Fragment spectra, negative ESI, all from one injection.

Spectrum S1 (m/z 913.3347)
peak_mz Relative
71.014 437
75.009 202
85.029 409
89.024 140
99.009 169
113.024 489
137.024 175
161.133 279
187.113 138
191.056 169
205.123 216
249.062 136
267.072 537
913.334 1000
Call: Ion formula probably C42H57O22-. Energy setting: 27.5.
Peaks:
- 71.014 = C3H3O2-
- 75.009 = C2H3O3-
- 85.029 = C4H5O2-
- 89.024 = C3H5O3-
- 99.009 = C4H3O3-
- 113.024 = C5H5O3-
- 137.024 = C7H5O3-
- 161.133 = C12H17-
- 187.113 = C13H15O-
- 191.056 = C7H11O6-
- 205.123 = C13H17O2-
- 249.062 = C9H13O8-
- 267.072 = C9H15O9-
- 913.334 = C42H57O22- precursor

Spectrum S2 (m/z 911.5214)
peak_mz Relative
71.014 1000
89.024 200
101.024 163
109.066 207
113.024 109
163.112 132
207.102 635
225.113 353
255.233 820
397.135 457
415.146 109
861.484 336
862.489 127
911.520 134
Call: By mass alone: 113.024 C5H5O3-, 109.066 C7H9O-, 101.024 C4H5O3-, 89.024 C3H5O3-, 71.014 C3H3O2-. Possible markers: 89.024 (lactate). No confident formula. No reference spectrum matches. Energy setting: 27.5.

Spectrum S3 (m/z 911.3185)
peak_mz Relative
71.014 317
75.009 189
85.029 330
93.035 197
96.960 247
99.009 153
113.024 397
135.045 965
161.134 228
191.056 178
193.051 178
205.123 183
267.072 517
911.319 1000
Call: Ion formula probably C42H55O22-. Energy setting: 27.5.
Peaks:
- 71.014 = C3H3O2-
- 75.009 = C2H3O3-
- 85.029 = C4H5O2-
- 93.035 = C6H5O-
- 99.009 = C4H3O3-
- 113.024 = C5H5O3-
- 135.045 = C8H7O2-
- 161.134 = C12H17-
- 191.056 = C7H11O6-
- 193.051 = C10H9O4-
- 205.123 = C13H17O2-
- 267.072 = C9H15O9-
- 911.319 = C42H55O22- precursor

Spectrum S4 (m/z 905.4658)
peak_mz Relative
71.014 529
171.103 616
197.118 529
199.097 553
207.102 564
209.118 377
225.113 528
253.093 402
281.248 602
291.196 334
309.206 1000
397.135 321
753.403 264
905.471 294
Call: By mass alone: 71.014 C3H3O2-. No confident formula. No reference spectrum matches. Energy setting: 27.5.

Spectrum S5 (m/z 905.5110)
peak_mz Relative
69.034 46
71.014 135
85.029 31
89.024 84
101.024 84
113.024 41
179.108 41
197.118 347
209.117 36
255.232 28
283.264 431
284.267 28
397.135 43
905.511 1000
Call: By mass alone: 113.024 C5H5O3-, 101.024 C4H5O3-, 89.024 C3H5O3-, 85.029 C4H5O2-, 71.014 C3H3O2-, 69.034 C4H5O-. Possible markers: 89.024 (lactate). No confident formula. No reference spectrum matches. Energy setting: 27.5.

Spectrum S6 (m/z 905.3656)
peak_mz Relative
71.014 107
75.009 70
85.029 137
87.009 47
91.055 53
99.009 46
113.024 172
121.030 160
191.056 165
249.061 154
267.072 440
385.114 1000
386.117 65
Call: By mass alone: 113.024 C5H5O3-, 91.055 C7H7-, 85.029 C4H5O2-, 75.009 C2H3O3-, 71.014 C3H3O2-. Possible markers: 113.024 (hexuronic acid or hexose fragment). No confident formula. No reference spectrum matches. Energy setting: 27.5.

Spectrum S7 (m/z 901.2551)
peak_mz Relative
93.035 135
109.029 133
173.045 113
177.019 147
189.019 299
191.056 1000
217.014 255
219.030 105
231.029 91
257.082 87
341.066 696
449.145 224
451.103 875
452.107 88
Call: By mass alone: 109.029 C6H5O2-, 93.035 C6H5O-. No confident formula. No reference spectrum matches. Energy setting: 27.5.

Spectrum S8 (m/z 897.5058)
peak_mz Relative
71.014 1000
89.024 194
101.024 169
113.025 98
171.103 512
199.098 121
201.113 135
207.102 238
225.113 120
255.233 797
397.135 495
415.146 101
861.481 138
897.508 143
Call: C43H77O19-; most likely C43H78O19 as [M-H]-. No structure assigned. Energy setting: 27.5.
Peaks:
- 71.014 = C3H3O2-
- 89.024 = C3H5O3-
- 101.024 = C4H5O3-
- 113.025 = C5H5O3-
- 171.103 = C9H15O3-
- 199.098 = C10H15O4-
- 201.113 = C10H17O4-
- 207.102 = C12H15O3-
- 225.113 = C12H17O4-
- 255.233 = C16H31O2-
- 415.146 = C15H27O13-
- 897.508 = C43H77O19- precursor

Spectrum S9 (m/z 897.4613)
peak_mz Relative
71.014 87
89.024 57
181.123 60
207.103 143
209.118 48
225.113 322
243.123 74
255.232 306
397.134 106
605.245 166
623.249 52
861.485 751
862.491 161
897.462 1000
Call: Neutral losses: HCl to 861.485. By mass alone: 89.024 C3H5O3-, 71.014 C3H3O2-. No confident formula. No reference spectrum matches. Energy setting: 27.5.

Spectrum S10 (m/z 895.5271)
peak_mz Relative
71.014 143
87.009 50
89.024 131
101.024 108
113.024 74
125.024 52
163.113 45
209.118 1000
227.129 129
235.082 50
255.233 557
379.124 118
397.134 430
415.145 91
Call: Ion formula probably C44H79O18-. Energy setting: 27.5.
Peaks:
- 71.014 = C3H3O2-
- 87.009 = C3H3O3-
- 89.024 = C3H5O3-
- 101.024 = C4H5O3-
- 113.024 = C5H5O3-
- 125.024 = C6H5O3-
- 163.113 = C11H15O-
- 209.118 = C12H17O3-
- 227.129 = C12H19O4-
- 235.082 = C9H15O7-
- 255.233 = C16H31O2-
- 379.124 = C15H23O11-

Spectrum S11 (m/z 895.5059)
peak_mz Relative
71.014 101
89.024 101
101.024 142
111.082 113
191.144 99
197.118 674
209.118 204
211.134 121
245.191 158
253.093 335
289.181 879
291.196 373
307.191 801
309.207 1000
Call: By mass alone: 111.082 C7H11O-, 101.024 C4H5O3-, 89.024 C3H5O3-, 71.014 C3H3O2-. No confident formula. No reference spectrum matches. Energy setting: 27.5.

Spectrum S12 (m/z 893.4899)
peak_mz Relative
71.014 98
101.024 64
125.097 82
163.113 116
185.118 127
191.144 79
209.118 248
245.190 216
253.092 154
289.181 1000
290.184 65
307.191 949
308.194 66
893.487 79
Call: By mass alone: 163.113 C11H15O-, 125.097 C8H13O-, 101.024 C4H5O3-, 71.014 C3H3O2-. No confident formula. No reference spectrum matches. Energy setting: 27.5.

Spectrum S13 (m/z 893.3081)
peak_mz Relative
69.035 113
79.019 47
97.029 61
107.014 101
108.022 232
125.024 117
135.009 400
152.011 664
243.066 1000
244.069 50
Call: By mass alone: 125.024 C6H5O3-, 97.029 C5H5O2-, 69.035 C4H5O-. No confident formula. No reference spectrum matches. Energy setting: 27.5.

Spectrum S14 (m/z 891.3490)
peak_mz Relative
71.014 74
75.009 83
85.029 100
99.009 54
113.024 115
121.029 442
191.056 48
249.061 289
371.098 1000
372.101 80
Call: By mass alone: 113.024 C5H5O3-, 99.009 C4H3O3-, 85.029 C4H5O2-, 75.009 C2H3O3-, 71.014 C3H3O2-. No confident formula. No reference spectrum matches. Energy setting: 27.5.

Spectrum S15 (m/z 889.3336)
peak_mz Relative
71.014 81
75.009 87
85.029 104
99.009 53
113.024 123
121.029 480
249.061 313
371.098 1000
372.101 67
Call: Ion formula probably C40H57O22-. Energy setting: 27.5.
Peaks:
- 71.014 = C3H3O2-
- 75.009 = C2H3O3-
- 85.029 = C4H5O2-
- 99.009 = C4H3O3-
- 113.024 = C5H5O3-
- 121.029 = C7H5O2-
- 249.061 = C9H13O8-
- 371.098 = C16H19O10-

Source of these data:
Source given for the study: Coffea arabica
Instrument: Q Exactive
Study: Reference metabolome of Coffea arabica, several tissues, redundant spectra removed
